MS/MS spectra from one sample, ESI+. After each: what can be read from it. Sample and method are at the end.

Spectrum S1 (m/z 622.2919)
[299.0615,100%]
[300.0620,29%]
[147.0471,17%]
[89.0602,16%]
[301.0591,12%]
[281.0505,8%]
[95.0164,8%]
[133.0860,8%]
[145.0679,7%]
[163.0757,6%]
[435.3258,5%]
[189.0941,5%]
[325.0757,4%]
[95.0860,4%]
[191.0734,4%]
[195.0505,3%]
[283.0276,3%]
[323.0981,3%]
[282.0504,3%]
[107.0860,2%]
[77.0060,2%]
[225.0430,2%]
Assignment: Likely siloxane background ion. RT 335 s.

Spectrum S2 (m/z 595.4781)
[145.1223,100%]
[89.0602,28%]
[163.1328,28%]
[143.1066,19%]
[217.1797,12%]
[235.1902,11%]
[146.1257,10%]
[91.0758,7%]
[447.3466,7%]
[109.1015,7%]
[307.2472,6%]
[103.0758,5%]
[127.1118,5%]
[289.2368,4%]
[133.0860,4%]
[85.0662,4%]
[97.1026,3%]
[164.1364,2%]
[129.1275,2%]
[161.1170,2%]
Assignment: Main product ions: 235.1902 C12H27O4+, 217.1797 C12H25O3+, 163.1328 C8H19O3+, 145.1223 C8H17O2+, 143.1066 C8H15O2+, 91.0758 C4H11O2+. C32H67O9+; most likely C32H66O9 as [M+H]+. No structure assigned. RT 345 s.

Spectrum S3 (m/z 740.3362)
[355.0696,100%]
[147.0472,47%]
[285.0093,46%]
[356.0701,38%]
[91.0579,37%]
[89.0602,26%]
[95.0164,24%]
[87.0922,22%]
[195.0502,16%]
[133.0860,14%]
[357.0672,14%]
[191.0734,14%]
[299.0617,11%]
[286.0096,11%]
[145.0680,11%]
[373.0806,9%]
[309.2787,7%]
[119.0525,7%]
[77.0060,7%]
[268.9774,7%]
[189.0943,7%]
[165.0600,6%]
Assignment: Low-mass fragments fit 133.0860 C6H13O3+, 89.0602 C4H9O2+, 87.0922 C4H11N2+. RT 348 s.

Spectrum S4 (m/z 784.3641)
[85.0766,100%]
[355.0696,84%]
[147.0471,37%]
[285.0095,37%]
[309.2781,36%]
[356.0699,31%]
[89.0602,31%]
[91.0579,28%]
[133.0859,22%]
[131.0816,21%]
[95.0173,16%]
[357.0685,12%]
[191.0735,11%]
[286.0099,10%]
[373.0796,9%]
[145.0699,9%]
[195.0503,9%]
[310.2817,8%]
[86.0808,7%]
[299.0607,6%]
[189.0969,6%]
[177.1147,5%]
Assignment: Low-mass fragments fit 133.0859 C6H13O3+, 131.0816 C5H11N2O2+, 89.0602 C4H9O2+, 85.0766 C4H9N2+. RT 349 s.

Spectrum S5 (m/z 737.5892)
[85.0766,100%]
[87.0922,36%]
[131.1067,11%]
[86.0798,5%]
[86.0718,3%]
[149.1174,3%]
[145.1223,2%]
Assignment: Formula candidates: C39H81N2O10+, score 0.16. Low-mass fragments fit 131.1067 C7H15O2+, 87.0922 C4H11N2+, 85.0766 C4H9N2+. RT 351 s.

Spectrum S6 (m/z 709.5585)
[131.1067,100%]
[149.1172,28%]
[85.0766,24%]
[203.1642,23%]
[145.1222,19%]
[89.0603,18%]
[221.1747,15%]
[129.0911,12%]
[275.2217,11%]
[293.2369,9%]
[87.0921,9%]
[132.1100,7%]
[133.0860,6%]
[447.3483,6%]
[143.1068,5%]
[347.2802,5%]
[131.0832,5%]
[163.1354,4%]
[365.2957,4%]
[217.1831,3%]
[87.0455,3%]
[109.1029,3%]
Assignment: Low-mass fragments fit 149.1172 C7H17O3+, 145.1222 C8H17O2+, 133.0860 C6H13O3+, 131.1067 C7H15O2+, 129.0911 C7H13O2+, 89.0603 C4H9O2+, 87.0921 C4H11N2+, 85.0766 C4H9N2+. RT 352 s.

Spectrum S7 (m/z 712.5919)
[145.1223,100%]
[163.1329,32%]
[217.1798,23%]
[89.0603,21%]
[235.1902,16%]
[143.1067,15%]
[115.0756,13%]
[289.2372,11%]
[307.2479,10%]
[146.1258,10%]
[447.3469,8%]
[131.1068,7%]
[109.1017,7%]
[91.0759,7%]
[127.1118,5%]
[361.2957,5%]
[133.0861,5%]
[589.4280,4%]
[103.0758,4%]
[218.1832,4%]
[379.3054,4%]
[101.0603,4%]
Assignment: Low-mass fragments fit 163.1329 C8H19O3+, 145.1223 C8H17O2+, 143.1067 C8H15O2+, 131.1068 C7H15O2+, 115.0756 C6H11O2+, 109.1017 C8H13+, 91.0759 C4H11O2+, 89.0603 C4H9O2+. RT 358 s.

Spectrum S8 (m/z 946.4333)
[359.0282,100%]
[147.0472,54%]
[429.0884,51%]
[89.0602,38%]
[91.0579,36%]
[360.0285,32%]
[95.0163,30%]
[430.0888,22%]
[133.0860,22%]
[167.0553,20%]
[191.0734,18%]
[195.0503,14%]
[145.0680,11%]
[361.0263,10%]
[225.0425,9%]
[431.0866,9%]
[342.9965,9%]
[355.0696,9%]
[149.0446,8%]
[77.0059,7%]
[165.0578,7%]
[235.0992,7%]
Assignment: Low-mass fragments fit 149.0446 C5H9O5+, 133.0860 C6H13O3+, 89.0602 C4H9O2+. RT 358 s.

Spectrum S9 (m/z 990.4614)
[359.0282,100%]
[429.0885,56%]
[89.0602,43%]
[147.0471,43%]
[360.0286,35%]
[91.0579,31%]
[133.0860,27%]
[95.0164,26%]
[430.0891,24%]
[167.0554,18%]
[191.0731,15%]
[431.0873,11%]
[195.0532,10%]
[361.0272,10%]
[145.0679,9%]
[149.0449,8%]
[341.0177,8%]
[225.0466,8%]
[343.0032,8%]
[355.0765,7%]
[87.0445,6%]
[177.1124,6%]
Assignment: Low-mass fragments fit 149.0449 C5H9O5+, 133.0860 C6H13O3+, 89.0602 C4H9O2+, 87.0445 C4H7O2+. RT 359 s.

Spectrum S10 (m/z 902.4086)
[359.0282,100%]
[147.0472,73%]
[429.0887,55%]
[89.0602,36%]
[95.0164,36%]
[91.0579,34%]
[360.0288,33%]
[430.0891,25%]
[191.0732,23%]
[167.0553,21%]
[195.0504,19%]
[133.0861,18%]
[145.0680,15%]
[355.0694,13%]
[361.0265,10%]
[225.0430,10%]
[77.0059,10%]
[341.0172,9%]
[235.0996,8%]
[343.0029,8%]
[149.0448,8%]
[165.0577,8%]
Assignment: Low-mass fragments fit 149.0448 C5H9O5+, 133.0861 C6H13O3+, 89.0602 C4H9O2+. RT 359 s.

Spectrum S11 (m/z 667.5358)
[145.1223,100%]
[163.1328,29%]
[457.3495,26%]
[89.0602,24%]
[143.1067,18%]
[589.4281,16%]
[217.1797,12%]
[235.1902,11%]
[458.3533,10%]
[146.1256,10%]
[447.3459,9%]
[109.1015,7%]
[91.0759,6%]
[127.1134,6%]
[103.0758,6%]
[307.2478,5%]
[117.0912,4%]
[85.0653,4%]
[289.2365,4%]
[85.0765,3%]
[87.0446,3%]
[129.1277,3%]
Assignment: C36H75O10+; most likely C36H74O10 as [M+H]+. No structure assigned. A better scan would help confirm this. RT 360 s.
Structure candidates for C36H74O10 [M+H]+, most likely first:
  0.06 CCCCCCCCCCCCOCC(C)OCC(C)OCC(C)OCC(C)OCC(C)OCC(C)OCCOCCOCCO
  0.03 CCCCCCCCCCCCOCCOCCOCCOCCOCCOCCOCCOCCOCCOCCCCCC
  0.03 CCCCCCCCCCCCOCCOCCOCCOC(C)COC(C)COC(C)COC(C)COC(C)COC(C)CO
  0.88 something else

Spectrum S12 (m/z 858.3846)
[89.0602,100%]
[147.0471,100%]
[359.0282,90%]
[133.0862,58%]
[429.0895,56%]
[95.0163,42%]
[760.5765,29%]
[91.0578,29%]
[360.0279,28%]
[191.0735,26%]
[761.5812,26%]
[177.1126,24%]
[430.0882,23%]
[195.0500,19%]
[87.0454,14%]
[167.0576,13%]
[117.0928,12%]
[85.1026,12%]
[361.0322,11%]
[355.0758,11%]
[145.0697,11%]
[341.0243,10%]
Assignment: Low-mass fragments fit 133.0862 C6H13O3+, 89.0602 C4H9O2+. RT 361 s.

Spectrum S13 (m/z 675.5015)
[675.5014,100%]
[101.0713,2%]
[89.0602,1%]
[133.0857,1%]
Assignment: The ion is C35H72NaO10+. Class: Organooxygen compounds. This ion alone may not settle the call. RT 362 s.

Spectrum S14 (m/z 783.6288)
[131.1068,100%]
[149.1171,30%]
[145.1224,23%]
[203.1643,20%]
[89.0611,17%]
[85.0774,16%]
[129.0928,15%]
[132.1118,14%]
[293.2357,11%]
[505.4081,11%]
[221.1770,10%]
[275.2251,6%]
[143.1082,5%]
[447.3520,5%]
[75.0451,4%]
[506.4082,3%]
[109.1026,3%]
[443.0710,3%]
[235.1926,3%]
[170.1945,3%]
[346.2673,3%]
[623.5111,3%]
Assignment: Low-mass fragments fit 149.1171 C7H17O3+, 145.1224 C8H17O2+, 131.1068 C7H15O2+. RT 364 s.

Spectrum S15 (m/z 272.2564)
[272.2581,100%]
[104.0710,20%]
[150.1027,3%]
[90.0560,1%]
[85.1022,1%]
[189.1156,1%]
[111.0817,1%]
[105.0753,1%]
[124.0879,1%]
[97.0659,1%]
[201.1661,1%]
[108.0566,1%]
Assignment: Unknown. RT 365 s.

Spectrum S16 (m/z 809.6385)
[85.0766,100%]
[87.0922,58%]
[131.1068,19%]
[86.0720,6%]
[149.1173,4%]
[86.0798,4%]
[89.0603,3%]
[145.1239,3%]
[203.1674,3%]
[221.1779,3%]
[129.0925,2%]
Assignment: Low-mass fragments fit 131.1068 C7H15O2+, 87.0922 C4H11N2+, 85.0766 C4H9N2+. RT 366 s.

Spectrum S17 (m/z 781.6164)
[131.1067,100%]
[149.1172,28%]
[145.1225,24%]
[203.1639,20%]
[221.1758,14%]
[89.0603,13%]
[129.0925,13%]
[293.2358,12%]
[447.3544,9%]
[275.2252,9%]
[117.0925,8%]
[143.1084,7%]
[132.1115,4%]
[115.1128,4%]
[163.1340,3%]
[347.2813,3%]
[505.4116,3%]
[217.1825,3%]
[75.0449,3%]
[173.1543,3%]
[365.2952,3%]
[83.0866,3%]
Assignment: Low-mass fragments fit 149.1172 C7H17O3+, 145.1225 C8H17O2+, 131.1067 C7H15O2+, 89.0603 C4H9O2+. RT 366 s.

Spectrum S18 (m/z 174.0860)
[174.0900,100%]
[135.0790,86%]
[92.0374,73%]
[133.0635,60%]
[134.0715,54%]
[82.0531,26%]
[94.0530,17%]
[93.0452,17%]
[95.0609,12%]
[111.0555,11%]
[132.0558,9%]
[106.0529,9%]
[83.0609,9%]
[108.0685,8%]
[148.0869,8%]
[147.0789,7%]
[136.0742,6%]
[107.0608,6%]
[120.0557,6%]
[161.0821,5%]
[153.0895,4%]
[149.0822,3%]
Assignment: Low-mass fragments fit 111.0555 C5H7N2O+, 95.0609 C5H7N2+, 83.0609 C4H7N2+. RT 370 s.

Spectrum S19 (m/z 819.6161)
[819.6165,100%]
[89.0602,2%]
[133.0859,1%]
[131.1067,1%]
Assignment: Best ion formula, uncertain: C43H88NaO12+. This ion alone may not settle the call. RT 378 s.

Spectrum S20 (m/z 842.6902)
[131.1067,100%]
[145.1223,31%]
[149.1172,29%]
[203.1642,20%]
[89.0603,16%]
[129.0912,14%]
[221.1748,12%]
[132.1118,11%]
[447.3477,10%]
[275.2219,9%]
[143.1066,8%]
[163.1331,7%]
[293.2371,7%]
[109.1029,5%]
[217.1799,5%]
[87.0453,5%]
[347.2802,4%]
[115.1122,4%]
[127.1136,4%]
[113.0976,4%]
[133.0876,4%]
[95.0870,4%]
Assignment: Low-mass fragments fit 163.1331 C8H19O3+, 149.1172 C7H17O3+, 145.1223 C8H17O2+, 143.1066 C8H15O2+, 131.1067 C7H15O2+, 129.0912 C7H13O2+, 89.0603 C4H9O2+. RT 379 s.

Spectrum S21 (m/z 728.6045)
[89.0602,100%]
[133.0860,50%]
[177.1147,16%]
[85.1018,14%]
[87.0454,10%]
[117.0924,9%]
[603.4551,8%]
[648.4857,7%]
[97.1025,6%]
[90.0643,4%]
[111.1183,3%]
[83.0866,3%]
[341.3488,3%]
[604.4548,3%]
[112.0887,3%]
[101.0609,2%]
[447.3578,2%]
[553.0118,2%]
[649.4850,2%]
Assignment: Low-mass fragments fit 133.0860 C6H13O3+, 89.0602 C4H9O2+, 85.1018 C6H13+. RT 381 s.

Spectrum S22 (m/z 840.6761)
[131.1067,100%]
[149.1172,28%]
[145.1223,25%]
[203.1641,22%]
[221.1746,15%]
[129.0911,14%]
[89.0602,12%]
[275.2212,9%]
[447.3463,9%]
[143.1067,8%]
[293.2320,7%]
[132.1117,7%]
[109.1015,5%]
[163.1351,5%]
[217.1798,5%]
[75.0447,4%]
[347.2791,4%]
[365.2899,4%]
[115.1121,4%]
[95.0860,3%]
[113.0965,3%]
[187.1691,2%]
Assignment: Best ion formula, uncertain: C45H94NO12+. This ion alone may not settle the call. RT 382 s.

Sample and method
Listed for the study as a whole: Homo sapiens, environmental samples
MS platform: Orbitrap (Q-Exactive)
Study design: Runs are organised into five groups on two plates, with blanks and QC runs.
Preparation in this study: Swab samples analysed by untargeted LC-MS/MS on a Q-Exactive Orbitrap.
Material: swab
